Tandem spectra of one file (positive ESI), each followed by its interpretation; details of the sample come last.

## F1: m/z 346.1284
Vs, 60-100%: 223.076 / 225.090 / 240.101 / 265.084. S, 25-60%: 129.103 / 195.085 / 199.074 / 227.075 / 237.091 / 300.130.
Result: Composition C18H20NO6+; not identified further. Retention 2.9 min.

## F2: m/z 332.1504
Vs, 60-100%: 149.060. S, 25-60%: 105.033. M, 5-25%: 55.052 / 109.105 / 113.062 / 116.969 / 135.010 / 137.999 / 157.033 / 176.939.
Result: Best ion formula, uncertain: C18H22NO5+. Retention 5.7 min.
Peak formulas, by exact mass: 149.060 C9H9O2+ | 105.033 C7H5O+

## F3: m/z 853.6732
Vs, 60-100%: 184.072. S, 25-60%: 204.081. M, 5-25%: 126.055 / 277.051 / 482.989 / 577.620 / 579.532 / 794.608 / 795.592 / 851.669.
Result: Best ion formula, uncertain: C47H95N2NaO7P+. Another ion of the same compound would help confirm this. Retention 7.2 min.

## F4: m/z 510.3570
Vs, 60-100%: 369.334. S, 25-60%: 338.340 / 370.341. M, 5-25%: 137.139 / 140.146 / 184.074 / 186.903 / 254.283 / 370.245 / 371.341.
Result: Best ion formula, uncertain: C25H53NO7P+. Class: Glycerophospholipids. Retention 7.5 min.
Peak formulas, by exact mass: 369.334 C23H45O3+ | 338.340 C22H44NO+ | 254.283 C17H36N+

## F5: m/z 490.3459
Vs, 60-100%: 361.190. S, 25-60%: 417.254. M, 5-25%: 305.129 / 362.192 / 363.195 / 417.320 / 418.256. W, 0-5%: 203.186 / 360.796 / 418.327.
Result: Best ion formula, uncertain: C29H49NO3P+. Retention 9.0 min.
Peak formulas, by exact mass: 417.254 C25H38O3P+ | 361.190 C21H30O3P+ | 305.129 C17H22O3P+
Ranked candidates for C29H45O3P [M+NH4]+: CC(C)(C)c1ccc(OP(C)(=O)Oc2ccc(C(C)(C)C)cc2C(C)(C)C)c(C(C)(C)C)c1 (0.24) | bis(2,4-ditert-butylphenyl) methyl phosphite, COP(Oc1ccc(C(C)(C)C)cc1C(C)(C)C)Oc1ccc(C(C)(C)C)cc1C(C)(C)C (0.07) | not listed (0.69)

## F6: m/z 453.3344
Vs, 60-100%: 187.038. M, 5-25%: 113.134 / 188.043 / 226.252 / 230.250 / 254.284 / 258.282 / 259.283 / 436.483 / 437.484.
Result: Best ion formula, uncertain: C30H45O3+. This scan alone may not settle the call. Retention 10.1 min.
Peak formulas, by exact mass: 187.038 C11H7O3+

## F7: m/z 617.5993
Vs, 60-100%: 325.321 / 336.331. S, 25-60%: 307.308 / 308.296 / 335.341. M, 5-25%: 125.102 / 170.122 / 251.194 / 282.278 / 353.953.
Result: Best ion formula, uncertain: C40H77N2O2+. This scan alone may not settle the call. Much of the strong signal is not assigned to this ion. Retention 10.2 min.

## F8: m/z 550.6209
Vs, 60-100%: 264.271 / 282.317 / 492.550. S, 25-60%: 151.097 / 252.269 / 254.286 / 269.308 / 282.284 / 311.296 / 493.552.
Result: No annotation. Retention 10.6 min.

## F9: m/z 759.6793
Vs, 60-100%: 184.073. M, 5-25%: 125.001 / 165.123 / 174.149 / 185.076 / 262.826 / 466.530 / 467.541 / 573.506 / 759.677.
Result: By mass alone: 165.123 C6H17N2O3+. Retention 10.7 min.

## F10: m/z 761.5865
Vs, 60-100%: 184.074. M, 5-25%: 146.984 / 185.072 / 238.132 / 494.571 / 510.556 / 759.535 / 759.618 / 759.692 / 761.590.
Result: Likely the lipid PC 34:1 (C42H82NO8P, [M+H]+). The selected precursor is its M+1 isotope peak. Retention 11.7 min.

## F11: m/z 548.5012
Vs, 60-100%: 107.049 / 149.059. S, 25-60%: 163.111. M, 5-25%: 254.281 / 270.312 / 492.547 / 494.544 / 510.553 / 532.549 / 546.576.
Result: Best ion formula, uncertain: C35H66NO3+. This scan alone may not settle the call. Retention 11.8 min.
Peak formulas, by exact mass: 163.111 C11H15O+ | 149.059 C9H9O2+ | 107.049 C7H7O+
Ranked candidates for C35H62O3 [M+NH4]+: Irganox 1076, CCCCCCCCCCCCCCCCCCOC(=O)CCc1cc(C(C)(C)C)c(O)c(C(C)(C)C)c1 (0.14) | hexacosyl 3-(4-hydroxyphenyl)propanoate, CCCCCCCCCCCCCCCCCCCCCCCCCCOC(=O)CCc1ccc(O)cc1 (0.05) | 3-(4-hydroxyphenyl)propyl hexacosanoate, CCCCCCCCCCCCCCCCCCCCCCCCCC(=O)OCCCc1ccc(O)cc1 (0.03) | not listed (0.78)

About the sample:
Study organism: Pseudomonas aeruginosa group
Mass spectrometer: maXis
Health: cystic fibrosis
Setting: pH 85
Material: sputum culture in artificial CF medium
Title: WinCF pH Experiments
Tags: cystic fibrosis
